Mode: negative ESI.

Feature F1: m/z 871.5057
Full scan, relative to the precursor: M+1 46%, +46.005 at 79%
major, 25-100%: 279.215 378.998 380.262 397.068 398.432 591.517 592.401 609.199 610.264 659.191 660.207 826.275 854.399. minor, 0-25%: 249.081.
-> Best ion formula, uncertain: C45H75O16-. A better scan would help confirm this. Much of the strong signal is not assigned to this ion. RT = 5807 s Collision energy 35.

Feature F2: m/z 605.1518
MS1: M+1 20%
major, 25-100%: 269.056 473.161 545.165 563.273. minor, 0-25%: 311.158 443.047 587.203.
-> Best ion formula, uncertain: C28H29O15-. A better scan would help confirm this. Much of the strong signal is not assigned to this ion. RT = 5824 s Collision energy 35.

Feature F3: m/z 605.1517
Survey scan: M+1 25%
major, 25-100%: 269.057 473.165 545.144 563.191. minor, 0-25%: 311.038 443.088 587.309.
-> Best ion formula, uncertain: C28H29O15-. A better scan would help confirm this. Much of the strong signal is not assigned to this ion. RT = 5904 s Collision energy 35.

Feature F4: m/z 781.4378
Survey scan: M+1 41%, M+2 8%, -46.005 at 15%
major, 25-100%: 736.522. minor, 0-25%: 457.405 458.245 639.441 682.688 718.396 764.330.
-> Best ion formula, uncertain: C41H65O14-. A better scan would help confirm this. Much of the strong signal is not assigned to this ion. RT = 5840 s Collision energy 35.

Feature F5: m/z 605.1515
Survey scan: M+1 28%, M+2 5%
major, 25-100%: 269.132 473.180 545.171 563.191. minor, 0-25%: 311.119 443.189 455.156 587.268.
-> Best ion formula, uncertain: C28H29O15-. A better scan would help confirm this. RT = 5906 s Collision energy 35.

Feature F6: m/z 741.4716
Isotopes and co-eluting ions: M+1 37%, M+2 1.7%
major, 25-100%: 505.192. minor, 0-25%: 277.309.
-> Best ion formula, uncertain: C40H70O10P-. A better scan would help confirm this. Much of the strong signal is not assigned to this ion. RT = 5878 s Collision energy 35.

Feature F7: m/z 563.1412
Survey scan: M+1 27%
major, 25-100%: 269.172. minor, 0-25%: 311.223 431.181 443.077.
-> Ion formula C26H27O14-; adduct and structure open. A better scan would help confirm this. Much of the strong signal is not assigned to this ion. RT = 5835 s Collision energy 35.

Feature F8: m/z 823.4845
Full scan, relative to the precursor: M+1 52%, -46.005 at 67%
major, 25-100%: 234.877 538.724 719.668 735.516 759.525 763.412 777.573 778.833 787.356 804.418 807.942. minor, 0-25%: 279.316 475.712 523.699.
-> Best ion formula, uncertain: C44H71O14-. Much of the strong signal is not assigned to this ion. RT = 5815 s Collision energy 35.

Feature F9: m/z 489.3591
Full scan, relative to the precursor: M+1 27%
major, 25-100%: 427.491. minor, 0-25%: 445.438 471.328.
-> Best ion formula, uncertain: C30H49O5-. A better scan would help confirm this. Much of the strong signal is not assigned to this ion. RT = 5849 s Collision energy 35.

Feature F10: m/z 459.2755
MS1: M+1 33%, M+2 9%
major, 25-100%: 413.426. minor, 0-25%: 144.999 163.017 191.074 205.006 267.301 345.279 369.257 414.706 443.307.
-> Best ion formula, uncertain: C27H39O6-. A better scan would help confirm this. Much of the strong signal is not assigned to this ion. RT = 5806 s Collision energy 35.

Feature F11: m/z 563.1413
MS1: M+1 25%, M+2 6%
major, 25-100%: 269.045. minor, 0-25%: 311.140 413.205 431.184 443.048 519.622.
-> Tentatively Apiin, O=c1cc(-c2ccc(O)cc2)oc2cc(OC3OC(CO)C(O)C(O)C3OC3OCC(O)(CO)C3O)cc(O)c12 or a related isomer (C26H28O14, [M-H]-). A better scan would help confirm this. RT = 5822 s Collision energy 35.
Candidates for C26H28O14 [M-H]-, with the chance of each: Apiin, O=c1cc(-c2ccc(O)cc2)oc2cc(OC3OC(CO)C(O)C(O)C3OC3OCC(O)(CO)C3O)cc(O)c12, p=0.16; none of these, p=0.84
Assigned peaks: 443.048: C17H15O14- (C9H12 lost); 269.045: C15H9O5-

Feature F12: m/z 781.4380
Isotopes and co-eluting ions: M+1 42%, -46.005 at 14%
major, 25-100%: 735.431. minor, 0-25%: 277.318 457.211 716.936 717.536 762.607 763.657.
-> Best ion formula, uncertain: C41H65O14-. RT = 5851 s Collision energy 35.
Assigned peaks: 735.431: C40H63O12- (CH2O2 lost)

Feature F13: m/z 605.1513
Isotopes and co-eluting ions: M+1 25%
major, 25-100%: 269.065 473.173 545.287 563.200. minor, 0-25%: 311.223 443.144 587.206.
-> Best ion formula, uncertain: C28H29O15-. A better scan would help confirm this. Much of the strong signal is not assigned to this ion. RT = 5827 s Collision energy 35.

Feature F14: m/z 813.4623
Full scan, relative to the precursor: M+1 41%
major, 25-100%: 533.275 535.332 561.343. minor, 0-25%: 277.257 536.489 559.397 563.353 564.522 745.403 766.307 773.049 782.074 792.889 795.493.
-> Best ion formula, uncertain: C42H69O15-. RT = 5832 s Collision energy 35.

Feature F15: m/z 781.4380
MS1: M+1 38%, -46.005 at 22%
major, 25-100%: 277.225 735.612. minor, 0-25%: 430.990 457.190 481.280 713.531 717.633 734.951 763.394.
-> Best ion formula, uncertain: C41H65O14-. A better scan would help confirm this. Much of the strong signal is not assigned to this ion. RT = 5854 s Collision energy 35.

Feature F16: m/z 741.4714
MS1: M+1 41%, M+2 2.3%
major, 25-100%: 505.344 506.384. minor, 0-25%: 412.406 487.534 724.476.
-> Formula candidates: C40H70O10P- (57% of fragment height). Top candidate: [M-H]- of C40H71O10P. RT = 5846 s Collision energy 35.

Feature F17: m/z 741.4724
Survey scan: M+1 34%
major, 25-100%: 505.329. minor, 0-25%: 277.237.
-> Best ion formula, uncertain: C40H70O10P-. RT = 5884 s Collision energy 35.
Assigned peaks: 505.329: C26H50O7P-; 277.237: C15H33O4-

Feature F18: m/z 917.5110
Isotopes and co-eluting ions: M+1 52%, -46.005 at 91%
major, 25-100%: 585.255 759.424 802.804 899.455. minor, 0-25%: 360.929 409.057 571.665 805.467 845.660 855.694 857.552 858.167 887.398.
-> Best ion formula, uncertain: C46H77O18-. Much of the strong signal is not assigned to this ion. RT = 5828 s Collision energy 35.

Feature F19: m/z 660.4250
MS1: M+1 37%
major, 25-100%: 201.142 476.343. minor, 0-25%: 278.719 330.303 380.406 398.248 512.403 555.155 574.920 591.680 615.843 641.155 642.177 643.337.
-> Formula candidates: C34H63NO9P- (43% of fragment height). Top candidate: [M-H]- of C34H64NO9P. If C34H63NO9P-: peaks explained: 398.248 C21H37NO4P-, 330.303 C19H40NO3-. RT = 5855 s Collision energy 35.

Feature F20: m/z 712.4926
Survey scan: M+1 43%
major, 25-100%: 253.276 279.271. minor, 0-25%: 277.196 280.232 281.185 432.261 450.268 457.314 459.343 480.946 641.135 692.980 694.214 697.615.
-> Best ion formula, uncertain: C39H71NO8P-. RT = 5891 s Collision energy 35.

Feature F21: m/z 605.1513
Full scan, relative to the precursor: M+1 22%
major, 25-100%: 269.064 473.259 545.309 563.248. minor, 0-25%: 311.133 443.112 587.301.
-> Best ion formula, uncertain: C28H29O15-. A better scan would help confirm this. Much of the strong signal is not assigned to this ion. RT = 5867 s Collision energy 35.

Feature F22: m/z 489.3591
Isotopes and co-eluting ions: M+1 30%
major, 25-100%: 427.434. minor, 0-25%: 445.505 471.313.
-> Best ion formula, uncertain: C30H49O5-. A better scan would help confirm this. Much of the strong signal is not assigned to this ion. RT = 5852 s Collision energy 35.

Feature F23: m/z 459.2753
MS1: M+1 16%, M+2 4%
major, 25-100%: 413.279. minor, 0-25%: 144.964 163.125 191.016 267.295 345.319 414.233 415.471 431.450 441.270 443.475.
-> Best ion formula, uncertain: C27H39O6-. A better scan would help confirm this. Much of the strong signal is not assigned to this ion. RT = 5812 s Collision energy 35.

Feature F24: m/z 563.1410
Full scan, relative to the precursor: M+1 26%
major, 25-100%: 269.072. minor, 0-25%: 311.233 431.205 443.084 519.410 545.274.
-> Ion formula C26H27O14-; adduct and structure open. A better scan would help confirm this. Much of the strong signal is not assigned to this ion. RT = 5880 s Collision energy 35.

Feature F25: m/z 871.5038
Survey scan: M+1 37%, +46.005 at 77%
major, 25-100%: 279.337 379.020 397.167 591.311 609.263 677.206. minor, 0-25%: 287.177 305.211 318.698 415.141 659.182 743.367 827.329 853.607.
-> Best ion formula, uncertain: C45H75O16-. This ion alone may not settle the call. Much of the strong signal is not assigned to this ion. RT = 5818 s Collision energy 35.

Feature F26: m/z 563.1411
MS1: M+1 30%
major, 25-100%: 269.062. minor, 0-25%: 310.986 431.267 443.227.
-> Ion formula C26H27O14-; adduct and structure open. A better scan would help confirm this. RT = 5883 s Collision energy 35.

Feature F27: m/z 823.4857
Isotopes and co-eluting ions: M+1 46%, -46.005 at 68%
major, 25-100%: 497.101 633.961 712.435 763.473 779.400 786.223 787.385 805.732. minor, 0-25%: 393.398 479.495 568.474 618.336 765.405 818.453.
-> Best ion formula, uncertain: C44H71O14-. Much of the strong signal is not assigned to this ion. RT = 5903 s Collision energy 35.

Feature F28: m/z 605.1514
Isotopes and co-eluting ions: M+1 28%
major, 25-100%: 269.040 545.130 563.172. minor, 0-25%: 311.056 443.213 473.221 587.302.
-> Best ion formula, uncertain: C28H29O15-. RT = 5864 s Collision energy 35.
Candidates for C28H30O15 [M-H]-, with the chance of each: CC(=O)OCC1OC(Oc2cc3c(c(O)c2C)C(=O)c2ccc(O)cc2C3=O)C(OC2OCC(O)C(O)C2O)C(O)C1O, p=0.17; CC(=O)OC1C(Oc2cc(O)c3c(=O)cc(-c4ccc(O)cc4)oc3c2)OC(COC2OCC(O)(CO)C2O)C(O)C1O, p=0.08; CC(=O)Oc1cc(OC2OC(CO)C(OC3OCC(O)(CO)C3O)C(O)C2O)cc2oc(-c3ccc(O)cc3)cc(=O)c12, p=0.06; none of these, p=0.69
Assigned peaks: 545.130: C26H25O13- (C2H4O2 lost); 311.056: C17H11O6-

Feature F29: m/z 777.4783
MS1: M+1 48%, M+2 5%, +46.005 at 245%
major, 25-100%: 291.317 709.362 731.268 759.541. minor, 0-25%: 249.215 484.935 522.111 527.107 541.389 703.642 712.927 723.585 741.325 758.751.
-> Best ion formula, uncertain: C43H69O12-. Much of the strong signal is not assigned to this ion. RT = 5875 s Collision energy 35.

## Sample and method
Listed for the study as a whole: Petroselinum crispum, blank sample
Instrument: LTQ-FT (Thermo Fisher Scientific)
Sample: organism: Petroselinum crispum; treatment: greenhouse grown, 34S labeled; cultivar: Paramount; tissue: shoot
Data set: LC-MS analysis of parsley
